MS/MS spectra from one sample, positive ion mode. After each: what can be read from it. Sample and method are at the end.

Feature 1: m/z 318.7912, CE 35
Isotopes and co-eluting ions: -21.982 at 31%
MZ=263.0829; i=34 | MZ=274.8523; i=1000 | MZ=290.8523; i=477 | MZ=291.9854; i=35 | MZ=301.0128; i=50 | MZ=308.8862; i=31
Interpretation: Likely inorganic or metal-containing ion. It comes off at 106.1 min.

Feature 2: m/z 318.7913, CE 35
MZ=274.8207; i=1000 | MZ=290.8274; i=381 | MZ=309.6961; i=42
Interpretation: Likely inorganic or metal-containing ion. It comes off at 106.2 min.

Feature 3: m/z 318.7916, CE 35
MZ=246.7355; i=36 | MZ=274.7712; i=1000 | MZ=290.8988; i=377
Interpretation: Likely inorganic or metal-containing ion. It comes off at 106.0 min.

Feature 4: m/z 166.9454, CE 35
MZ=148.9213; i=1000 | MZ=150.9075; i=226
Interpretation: Likely inorganic or metal-containing ion. It comes off at 106.2 min.

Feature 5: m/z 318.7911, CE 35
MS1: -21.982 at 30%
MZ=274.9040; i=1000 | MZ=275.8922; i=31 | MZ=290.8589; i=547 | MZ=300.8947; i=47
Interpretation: Likely inorganic or metal-containing ion. It comes off at 106.0 min.

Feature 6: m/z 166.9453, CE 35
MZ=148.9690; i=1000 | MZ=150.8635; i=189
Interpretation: Likely inorganic or metal-containing ion. This scan alone may not settle the call. It comes off at 106.0 min.

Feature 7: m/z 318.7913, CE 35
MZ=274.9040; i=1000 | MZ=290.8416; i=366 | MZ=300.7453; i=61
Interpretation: Likely inorganic or metal-containing ion. It comes off at 106.1 min.

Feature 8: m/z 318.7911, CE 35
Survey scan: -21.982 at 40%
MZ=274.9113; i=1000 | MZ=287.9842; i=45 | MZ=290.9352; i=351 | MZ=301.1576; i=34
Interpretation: Likely inorganic or metal-containing ion. It comes off at 106.2 min.

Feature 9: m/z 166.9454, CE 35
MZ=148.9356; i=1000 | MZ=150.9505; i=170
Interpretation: Tentative composition C5H2Cl2FO+. It comes off at 106.3 min.
Peak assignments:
  m/z 148.9356 C5Cl2F+

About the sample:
Listed for the study as a whole: Petroselinum crispum, blank sample
Acquired on: LTQ-FT (Thermo Fisher Scientific)
Sample metadata: organism: Petroselinum crispum; tissue: root; treatment: cultivation shelf grown, 34S labeled; cultivar: Paramount
Study: LC-MS analysis of parsley
